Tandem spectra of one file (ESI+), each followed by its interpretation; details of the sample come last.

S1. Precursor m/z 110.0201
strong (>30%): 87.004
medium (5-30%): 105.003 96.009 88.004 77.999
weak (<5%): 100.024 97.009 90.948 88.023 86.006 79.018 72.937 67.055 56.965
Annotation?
Reads as magnesium adduct ion (MgC2H4N3O+). This scan alone may not settle the call. Estimated probability 0.89. RT = 194 s

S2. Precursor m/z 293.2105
strong (>30%): 267.054 259.154 197.013 179.002 123.081 [C8H11O+] 109.101 [C8H13+] 107.086 [C8H11+] 99.044 [C5H7O2+] 81.070 [C6H9+]
medium (5-30%): 135.081 [C9H11O+] 125.096 [C8H13O+] 121.101 [C9H13+] 95.085 [C7H11+] 93.070 [C7H9+]
What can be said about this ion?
The ion is C18H29O3+. Estimated probability 0.93. RT = 194 s

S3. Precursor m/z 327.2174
strong (>30%): 59.050 [C3H7O+]
medium (5-30%): 143.107 [C8H15O2+] 133.101 [C10H13+] 127.076 [C7H11O2+] 125.096 [C8H13O+] 109.065 [C7H9O+] 107.086 [C8H11+] 99.044 [C5H7O2+] 95.049 [C6H7O+] 93.070 [C7H9+] 85.065 [C5H9O+] 83.049 [C5H7O+] 81.070 [C6H9+] 71.049 [C4H7O+]
What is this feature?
Ion C18H31O5+, likely [M+H]+ of C18H30O5; structure open. Estimated probability 0.84. RT = 194 s

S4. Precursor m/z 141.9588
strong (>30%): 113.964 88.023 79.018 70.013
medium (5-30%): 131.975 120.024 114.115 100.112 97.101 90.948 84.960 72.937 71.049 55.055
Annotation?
Reads as iron adduct ion (FeC3H4NO2+). Estimated probability 0.97. RT = 195 s

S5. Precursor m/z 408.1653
strong (>30%): 355.117 [C20H19O6+ loss of 2 H2O + NH3] 313.107 [C18H17O5+ loss of C2H9NO3]
medium (5-30%): 373.128 [C20H21O7+ loss of H2O + NH3] 356.121 314.110 281.081 [C17H13O4+] 271.096 [C16H15O4+] 167.070 [C9H11O3+]
weak (<5%): 374.132 357.125 253.086 251.125 205.081 126.091
Identity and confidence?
[M+NH4]+ of C20H22O8; best candidate, uncertain: COc1cc(CCC(=O)O)cc(-c2cc(CCC(=O)O)cc(OC)c2O)c1O. Estimated probability 0.62. RT = 197 s.
Ranked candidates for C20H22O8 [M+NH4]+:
COc1cc(CCC(=O)O)cc(-c2cc(CCC(=O)O)cc(OC)c2O)c1O (62%)
none of these (38%)

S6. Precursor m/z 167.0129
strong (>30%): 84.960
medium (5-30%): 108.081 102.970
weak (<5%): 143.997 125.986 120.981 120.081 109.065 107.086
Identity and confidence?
Likely inorganic or metal-containing ion. Estimated probability 0.80. RT = 197 s

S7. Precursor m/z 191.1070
strong (>30%): 191.107 [C12H15O2+ (precursor)] 145.101 [C11H13+ loss of CH2O2] 133.101 [C10H13+ loss of C2H2O2] 128.019 109.065 [C7H9O+ loss of C5H6O] 105.070 [C8H9+ loss of C4H6O2]
medium (5-30%): 173.133 167.977 135.081 [C9H11O+ loss of C3H4O] 131.086 [C10H11+ loss of C2H4O2] 119.086 [C9H11+ loss of C3H4O2] 107.086 [C8H11+ loss of C4H4O2] 100.024 93.070 [C7H9+ loss of C5H6O2]
Annotation?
The ion is C12H15O2+. Estimated probability 1.00. RT = 198 s

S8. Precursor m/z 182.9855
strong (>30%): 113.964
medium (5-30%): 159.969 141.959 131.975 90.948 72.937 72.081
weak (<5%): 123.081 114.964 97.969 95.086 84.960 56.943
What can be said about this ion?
Likely inorganic or metal-containing ion. Estimated probability 0.80. RT = 198 s

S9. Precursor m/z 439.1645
strong (>30%): 207.092 [C14H11N2+]
medium (5-30%): 385.177 [C22H21N6O+ loss of H3ClO] 235.098 [C14H11N4+] 208.095 192.081 [C14H10N+] 180.081 [C13H10N+]
weak (<5%): 393.148 377.128 [C20H18ClN6+ loss of C2H6O2] 375.137 206.084 190.065 169.053 151.087 124.076
Identity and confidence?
[M+H]+ of C22H23ClN6O2; a weak lead is CC(O)CCc1nc(Cl)c(CO)n1Cc1ccc(-c2ccccc2-c2nn[nH]n2)cc1 or something close to it. Estimated probability 0.52. RT = 199 s.
Ranked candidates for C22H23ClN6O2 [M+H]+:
CC(O)CCc1nc(Cl)c(CO)n1Cc1ccc(-c2ccccc2-c2nn[nH]n2)cc1 (41%)
CCCC(O)c1nc(Cl)c(CO)n1Cc1ccc(-c2ccccc2-c2nn[nH]n2)cc1 (6%)
none of these (53%)

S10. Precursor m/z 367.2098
strong (>30%): 367.209 [C18H32NaO6+ (precursor)]
medium (5-30%): 349.199 [C18H30NaO5+ loss of H2O] 321.181 303.170 251.125 [C12H20NaO4+] 224.065 180.102 178.086 168.102 150.091 126.092 108.081 99.044 [C5H7O2+]
weak (<5%): 165.091 [C10H13O2+]
What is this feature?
Tentative composition C18H32NaO6+. This scan alone may not settle the call. Estimated probability 0.88. RT = 199 s

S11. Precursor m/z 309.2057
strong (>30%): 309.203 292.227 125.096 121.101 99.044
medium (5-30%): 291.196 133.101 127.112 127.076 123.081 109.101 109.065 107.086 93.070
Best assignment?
Losses from the precursor: H2O to 291.196. Small ions: 133.101 C10H13+, 127.112 C8H15O+, 127.076 C7H11O2+, 125.096 C8H13O+, 123.081 C8H11O+, 121.101 C9H13+, 109.101 C8H13+, 109.065 C7H9O+, 107.086 C8H11+, 99.044 C5H7O2+, 93.070 C7H9+. RT = 199 s

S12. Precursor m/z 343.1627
strong (>30%): 343.162 [C17H24N2NaO4+ (precursor)]
medium (5-30%): 309.170 291.195 202.084 [C10H13NNaO2+] 149.096 [C10H13O+] 127.076 [C7H11O2+] 125.096 [C8H13O+] 123.081 [C8H11O+] 109.065 [C7H9O+] 107.086 [C8H11+] 99.044 [C5H7O2+] 95.086 [C7H11+] 83.049 [C5H7O+] 59.050 [C3H7O+]
What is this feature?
Tentative composition C17H24N2NaO4+. This scan alone may not settle the call. Estimated probability 0.81. RT = 199 s

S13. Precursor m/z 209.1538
strong (>30%): 149.060 105.034 [C7H5O+] 99.044 [C5H7O2+]
medium (5-30%): 191.107 153.091 [C9H13O2+ loss of C4H8] 133.101 [C10H13+ loss of C3H8O2] 127.076 [C7H11O2+ loss of C6H10] 111.081 [C7H11O+ loss of C6H10O] 109.101 [C8H13+] 109.065 [C7H9O+] 99.080 [C6H11O+] 93.070 [C7H9+] 83.049 [C5H7O+] 71.049 [C4H7O+]
Identity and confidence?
Ion C13H21O2+, likely [M+H]+ of C13H20O2; structure open. Estimated probability 0.88. RT = 200 s

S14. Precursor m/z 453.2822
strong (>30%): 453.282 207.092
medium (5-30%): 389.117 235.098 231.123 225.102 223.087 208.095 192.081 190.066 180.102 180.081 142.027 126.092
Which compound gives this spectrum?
Small ions: 126.092 C7H12NO+. RT = 200 s

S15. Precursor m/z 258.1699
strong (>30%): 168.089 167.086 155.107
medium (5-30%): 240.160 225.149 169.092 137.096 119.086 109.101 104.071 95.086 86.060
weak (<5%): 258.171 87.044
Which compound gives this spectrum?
The ion is C13H24NO4+. This scan alone may not settle the call. Much of the strong signal is not assigned to this ion. RT = 201 s

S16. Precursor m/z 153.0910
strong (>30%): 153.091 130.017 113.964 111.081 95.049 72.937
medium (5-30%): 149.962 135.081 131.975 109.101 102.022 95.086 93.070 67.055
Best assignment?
Ion C9H13O2+, likely [M+H]+ of C9H12O2; structure open. RT = 201 s

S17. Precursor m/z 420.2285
strong (>30%): 295.144 [C18H19N2O2+]
medium (5-30%): 420.226 [C25H30N3O3+ (precursor)] 296.147 235.123 [C16H15N2+] 126.092 [C7H12NO+] 83.086 [C6H11+] 55.055 [C4H7+]
weak (<5%): 207.092 130.065 123.081 107.086 97.065 81.070 59.050
What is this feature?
Tentative composition C25H30N3O3+. Estimated probability 0.71. RT = 201 s

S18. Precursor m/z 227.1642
strong (>30%): 223.076 205.065 149.060 127.076 [C7H11O2+] 123.081 [C8H11O+] 109.101 [C8H13+] 99.044 [C5H7O2+] 90.977 83.049 [C5H7O+]
medium (5-30%): 151.112 [C10H15O+ loss of C3H8O2] 133.101 [C10H13+ loss of C3H10O3] 109.065 [C7H9O+] 107.086 [C8H11+] 105.034 [C7H5O+]
Which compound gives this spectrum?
Ion C13H23O3+, likely [M+H]+ of C13H22O3; structure open. Estimated probability 0.95. RT = 202 s

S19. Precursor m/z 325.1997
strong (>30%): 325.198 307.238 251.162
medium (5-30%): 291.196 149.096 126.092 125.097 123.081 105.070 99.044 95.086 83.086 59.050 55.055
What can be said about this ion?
Small ions: 149.096 C10H13O+, 126.092 C7H12NO+, 125.097 C8H13O+, 123.081 C8H11O+, 105.070 C8H9+, 99.044 C5H7O2+, 95.086 C7H11+, 83.086 C6H11+, 59.050 C3H7O+, 55.055 C4H7+. RT = 202 s

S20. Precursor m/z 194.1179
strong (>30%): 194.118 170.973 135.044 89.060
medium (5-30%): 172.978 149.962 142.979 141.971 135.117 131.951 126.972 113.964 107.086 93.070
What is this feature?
Tentative composition C11H16NO2+. This scan alone may not settle the call. RT = 202 s

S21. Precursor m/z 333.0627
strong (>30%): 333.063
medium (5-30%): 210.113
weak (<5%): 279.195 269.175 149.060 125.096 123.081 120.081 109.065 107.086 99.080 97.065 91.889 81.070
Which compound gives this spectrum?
The ion is C12H14N4NaO4S+. This ion alone may not settle the call. RT = 203 s

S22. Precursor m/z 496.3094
strong (>30%): 399.345 398.342 [C27H44NO+ loss of H2O4S]
medium (5-30%): 445.258 427.247 409.236 325.179 307.169 227.143 [C16H19O+] 184.073
weak (<5%): 400.348 385.200 367.190 169.101 99.044
What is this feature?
Ion C27H46NO5S+, likely [M+H]+ of C27H45NO5S; structure open. Estimated probability 0.71. RT = 203 s.
Ranked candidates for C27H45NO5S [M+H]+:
CC(C)CCCC(C)C1CCC2C3CC(=NO)C4=CC(OS(=O)(=O)O)CCC4(C)C3CCC12C (25%)
none of these (75%)

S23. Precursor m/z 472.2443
strong (>30%): 180.102 [C10H14NO2+]
medium (5-30%): 347.160 [C18H23N2O5+] 303.170 [C17H23N2O3+] 181.105 168.066 [C8H10NO3+]
weak (<5%): 348.163 304.174 168.102 124.076 [C7H10NO+]
Best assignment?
Tentative composition C25H34N3O6+. This scan alone may not settle the call. Estimated probability 0.85. RT = 204 s

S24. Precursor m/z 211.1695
strong (>30%): 149.060 135.117 [C10H15+ loss of C3H8O2] 109.101 [C8H13+] 105.034
medium (5-30%): 193.159 [C13H21O+ loss of H2O] 175.148 [C13H19+ loss of 2 H2O] 150.063 137.096 [C9H13O+ loss of C4H10O] 133.101 [C10H13+ loss of C3H10O2] 119.086 107.086 [C8H11+] 95.086 [C7H11+] 95.049 [C6H7O+] 81.070 [C6H9+]
Which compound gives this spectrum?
Ion C13H23O2+, likely [M+H]+ of C13H22O2; structure open. Estimated probability 0.98. RT = 205 s

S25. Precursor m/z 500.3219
strong (>30%): 429.264 [C26H37O5+ loss of H9NO3] 412.256 411.253 [C26H35O4+ loss of H11NO4] 393.243 387.253 [C24H35O4+] 383.258 [C25H35O3+] 369.242 [C24H33O3+] 191.143 [C13H19O+] 99.044 [C5H7O2+]
medium (5-30%): 447.275 [C26H39O6+ loss of 2 H2O + NH3] 351.231 [C24H31O2+] 309.185 233.154 [C15H21O2+] 133.101 [C10H13+]
Identity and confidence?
Ion C26H46NO8+, likely [M+NH4]+ of C26H42O8; structure open. Estimated probability 0.81. RT = 206 s

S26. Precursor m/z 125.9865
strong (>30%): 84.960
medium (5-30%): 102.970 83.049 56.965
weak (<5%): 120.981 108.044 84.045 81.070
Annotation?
Reads as calcium adduct ion (CaC3H4NO2+). Estimated probability 0.65. RT = 206 s

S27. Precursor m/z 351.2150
strong (>30%): 351.214 [C18H32NaO5+ (precursor)]
medium (5-30%): 211.133 [C12H19O3+] 153.091 [C9H13O2+] 135.081 [C9H11O+] 133.101 [C10H13+] 125.096 [C8H13O+] 109.065 [C7H9O+] 107.086 [C8H11+] 99.044 [C5H7O2+]
weak (<5%): 226.144 183.102 [C10H15O3+] 141.091 [C8H13O2+] 97.065 [C6H9O+] 95.086 [C7H11+]
What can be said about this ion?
Ion C18H32NaO5+, likely [M+Na]+ of C18H32O5; structure open. Estimated probability 0.84. RT = 207 s

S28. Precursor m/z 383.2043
strong (>30%): 123.042 [C5H8NaO2+] 59.050 [C3H7O+]
medium (5-30%): 383.204 [C18H32NaO7+ (precursor)] 267.121 [C12H20NaO5+] 180.102 167.068 [C7H12NaO3+] 159.116 [C12H15+] 145.101 [C11H13+] 117.091 [C6H13O2+] 101.060 [C5H9O2+] 95.049 [C6H7O+] 93.070 [C7H9+] 81.070 [C6H9+] 80.023
Annotation?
Ion C18H32NaO7+, likely [M+Na]+ of C18H32O7; structure open. This ion alone may not settle the call. Estimated probability 0.89. RT = 207 s

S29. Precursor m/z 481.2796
strong (>30%): 375.253 [C23H35O4+] 369.206 [C23H29O4+] 327.195 315.232 [C21H31O2+] 309.185 243.138 [C16H19O2+] 233.154 [C15H21O2+] 187.149 [C14H19+] 173.133 [C13H17+] 171.117 [C13H15+] 161.133 [C12H17+] 159.117 [C12H15+] 145.101 [C11H13+] 95.086 [C7H11+]
Identity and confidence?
Ion C26H41O8+, likely [M+H]+ of C26H40O8; structure open. Estimated probability 0.70. RT = 208 s
